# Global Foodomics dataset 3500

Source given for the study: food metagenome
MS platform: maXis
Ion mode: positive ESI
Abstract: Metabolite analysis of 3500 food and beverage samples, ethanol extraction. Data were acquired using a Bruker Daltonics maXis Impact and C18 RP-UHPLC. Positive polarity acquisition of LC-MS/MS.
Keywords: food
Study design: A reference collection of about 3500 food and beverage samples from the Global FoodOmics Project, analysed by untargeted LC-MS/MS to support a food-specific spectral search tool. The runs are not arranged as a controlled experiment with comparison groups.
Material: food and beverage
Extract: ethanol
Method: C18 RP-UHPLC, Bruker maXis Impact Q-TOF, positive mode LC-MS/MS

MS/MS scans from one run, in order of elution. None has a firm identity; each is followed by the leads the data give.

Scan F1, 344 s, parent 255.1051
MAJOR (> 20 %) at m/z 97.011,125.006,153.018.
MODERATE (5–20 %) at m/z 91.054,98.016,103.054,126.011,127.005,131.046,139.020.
Fragments: 125.006 C6H5OS+, 103.054 C8H7+, 97.011 C5H5S+. Best ion formula, uncertain: C13H19O3S+. Confidence 0.66.

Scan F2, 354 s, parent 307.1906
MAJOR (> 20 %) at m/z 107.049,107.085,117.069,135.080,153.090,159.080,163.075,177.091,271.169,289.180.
Assigned ions: 289.180 C18H25O3+, 135.080 C9H11O+. A weak lead: FA 18:5;O2, C18H26O4, [M+H]+. Confidence 0.65.

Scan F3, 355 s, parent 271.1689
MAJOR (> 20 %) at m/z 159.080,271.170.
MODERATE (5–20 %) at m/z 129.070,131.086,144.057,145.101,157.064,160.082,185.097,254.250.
Fragments: 159.080 C11H11O+, 157.064 C11H9O+, 145.101 C11H13+, 129.070 C10H9+. Likely formula C18H22O2 ([M+H]+, ion C18H23O2+). Confidence 0.80.
Structure candidates for C18H22O2 [M+H]+, most likely first: 7,8-didehydro-17beta-estradiol, CC12CCC3C(=CCc4cc(O)ccc43)C1CCC2O: 13%; CC12CCC3c4ccc(O)cc4CCC3C1CC(=O)C2: 4%; CC12CCC3c4ccc(O)cc4CCC3C1CC1OC12: 4%; CC12CCC3c4ccc(O)cc4CCC3C1C=CC2O: 3%; something else: 76%

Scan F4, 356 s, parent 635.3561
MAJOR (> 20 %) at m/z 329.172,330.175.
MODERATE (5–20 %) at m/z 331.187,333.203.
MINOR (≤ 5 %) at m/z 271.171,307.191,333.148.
Assigned ions: 333.203 C18H30NaO4+, 331.187 C18H28NaO4+, 329.172 C18H26NaO4+. Best ion formula, uncertain: C36H52NaO8+. Confidence 0.64.

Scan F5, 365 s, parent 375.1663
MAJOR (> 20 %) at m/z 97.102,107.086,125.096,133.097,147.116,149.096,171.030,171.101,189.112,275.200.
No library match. No formula scored well. Small ions: 149.096 C10H13O+, 147.116 C11H15+, 133.097 C5H13N2O2+, 125.096 C8H13O+, 97.102 C7H13+.

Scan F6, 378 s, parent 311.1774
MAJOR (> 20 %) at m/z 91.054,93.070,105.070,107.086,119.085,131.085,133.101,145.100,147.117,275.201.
Main product ions: 133.101 C10H13+, 119.085 C9H11+, 105.070 C8H9+, 91.054 C7H7+. Best ion formula, uncertain: C18H28ClO2+. Confidence 0.50.

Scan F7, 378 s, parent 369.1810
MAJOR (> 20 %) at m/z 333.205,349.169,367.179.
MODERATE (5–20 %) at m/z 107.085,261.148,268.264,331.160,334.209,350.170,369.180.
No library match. No formula scored well. Small ions: 107.085 C8H11+.

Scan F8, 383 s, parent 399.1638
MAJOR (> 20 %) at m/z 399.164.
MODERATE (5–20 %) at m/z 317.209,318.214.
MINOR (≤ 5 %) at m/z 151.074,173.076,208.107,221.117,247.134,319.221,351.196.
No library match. No formula scored well.
